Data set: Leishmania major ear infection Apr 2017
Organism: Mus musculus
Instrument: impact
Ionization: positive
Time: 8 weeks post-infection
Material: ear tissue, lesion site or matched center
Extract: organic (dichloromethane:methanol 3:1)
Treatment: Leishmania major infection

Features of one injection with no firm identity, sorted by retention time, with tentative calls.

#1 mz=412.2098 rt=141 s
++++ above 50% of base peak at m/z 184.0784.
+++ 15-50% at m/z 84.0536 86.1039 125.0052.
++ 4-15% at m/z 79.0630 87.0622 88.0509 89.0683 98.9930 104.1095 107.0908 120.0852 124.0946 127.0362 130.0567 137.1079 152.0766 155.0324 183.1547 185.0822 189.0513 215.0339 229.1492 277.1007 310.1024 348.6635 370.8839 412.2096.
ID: Best ion formula, uncertain: C17H35NO8P+. Some main peaks are unassigned, so the spectrum may be mixed.

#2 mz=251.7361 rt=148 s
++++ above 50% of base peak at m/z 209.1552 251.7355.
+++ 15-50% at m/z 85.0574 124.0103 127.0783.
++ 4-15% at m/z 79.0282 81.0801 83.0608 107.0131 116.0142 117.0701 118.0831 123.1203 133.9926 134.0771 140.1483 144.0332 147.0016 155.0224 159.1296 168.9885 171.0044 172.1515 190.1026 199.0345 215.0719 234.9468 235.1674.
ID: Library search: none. No confident formula.

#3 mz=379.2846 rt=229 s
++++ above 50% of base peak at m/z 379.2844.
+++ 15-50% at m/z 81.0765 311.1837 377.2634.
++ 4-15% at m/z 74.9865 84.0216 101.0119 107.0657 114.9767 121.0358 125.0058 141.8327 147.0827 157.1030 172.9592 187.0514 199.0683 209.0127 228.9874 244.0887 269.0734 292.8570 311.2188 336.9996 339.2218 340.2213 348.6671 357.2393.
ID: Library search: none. No confident formula.

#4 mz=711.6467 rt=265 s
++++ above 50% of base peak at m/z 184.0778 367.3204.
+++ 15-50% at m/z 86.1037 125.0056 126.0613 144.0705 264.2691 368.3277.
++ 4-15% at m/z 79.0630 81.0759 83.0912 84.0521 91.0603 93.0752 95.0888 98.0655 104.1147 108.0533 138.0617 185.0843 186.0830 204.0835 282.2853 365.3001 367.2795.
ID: Best ion formula, uncertain: C42H88NaO6+. This scan alone may not settle the call. Some main peaks are unassigned, so the spectrum may be mixed.

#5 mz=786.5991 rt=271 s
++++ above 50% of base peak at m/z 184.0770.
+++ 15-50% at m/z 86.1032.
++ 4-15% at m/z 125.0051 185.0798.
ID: Ion formula C44H85NO8P+; adduct and structure open. This scan alone may not settle the call.
Assigned peaks: m/z 184.0770 C12H10NO+

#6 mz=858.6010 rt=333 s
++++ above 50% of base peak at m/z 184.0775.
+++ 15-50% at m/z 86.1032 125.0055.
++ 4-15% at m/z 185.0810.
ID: Likely formula C50H84NO8P ([M+H]+, ion C50H85NO8P+).
Assigned peaks: m/z 184.0775 C12H10NO+

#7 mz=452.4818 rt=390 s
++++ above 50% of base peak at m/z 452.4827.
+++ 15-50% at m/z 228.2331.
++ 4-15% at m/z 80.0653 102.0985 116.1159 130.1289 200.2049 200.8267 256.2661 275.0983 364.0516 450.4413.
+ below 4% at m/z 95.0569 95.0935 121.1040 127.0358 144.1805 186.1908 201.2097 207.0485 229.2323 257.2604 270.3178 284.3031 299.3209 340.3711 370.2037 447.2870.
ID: Best ion formula, uncertain: C30H62NO+.

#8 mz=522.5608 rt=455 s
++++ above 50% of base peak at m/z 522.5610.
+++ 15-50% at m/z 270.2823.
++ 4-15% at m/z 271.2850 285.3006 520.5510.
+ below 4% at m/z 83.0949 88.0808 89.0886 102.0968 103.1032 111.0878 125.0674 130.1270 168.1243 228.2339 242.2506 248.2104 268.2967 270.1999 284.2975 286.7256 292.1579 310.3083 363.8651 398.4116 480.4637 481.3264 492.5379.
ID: Best ion formula, uncertain: C35H72NO+.

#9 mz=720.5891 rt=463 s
++++ above 50% of base peak at m/z 184.0772.
+++ 15-50% at m/z 86.1029 125.0050.
++ 4-15% at m/z 185.0804.
ID: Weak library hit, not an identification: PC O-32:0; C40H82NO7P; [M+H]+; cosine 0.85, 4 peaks. No confident formula.

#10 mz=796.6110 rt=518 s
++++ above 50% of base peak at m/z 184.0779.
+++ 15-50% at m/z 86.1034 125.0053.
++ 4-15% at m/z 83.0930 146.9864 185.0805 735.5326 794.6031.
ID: Best ion formula, uncertain: C46H85NO7P+. What was isolated is the M+2 isotope of that ion.

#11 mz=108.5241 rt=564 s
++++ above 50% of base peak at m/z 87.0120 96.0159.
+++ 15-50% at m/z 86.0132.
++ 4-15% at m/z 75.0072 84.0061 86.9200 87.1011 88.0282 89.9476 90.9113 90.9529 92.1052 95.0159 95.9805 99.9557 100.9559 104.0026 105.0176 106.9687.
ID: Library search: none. No confident formula.

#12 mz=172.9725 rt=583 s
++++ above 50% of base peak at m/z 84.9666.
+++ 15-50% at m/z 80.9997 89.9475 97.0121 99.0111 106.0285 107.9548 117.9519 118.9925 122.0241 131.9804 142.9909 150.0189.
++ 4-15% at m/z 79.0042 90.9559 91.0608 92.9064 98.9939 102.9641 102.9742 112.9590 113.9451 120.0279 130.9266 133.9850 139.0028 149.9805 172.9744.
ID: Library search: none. No confident formula.

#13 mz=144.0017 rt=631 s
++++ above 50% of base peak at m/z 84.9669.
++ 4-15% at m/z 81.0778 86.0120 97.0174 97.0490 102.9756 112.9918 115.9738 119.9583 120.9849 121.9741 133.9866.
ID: Reads as inorganic or metal-containing ion.
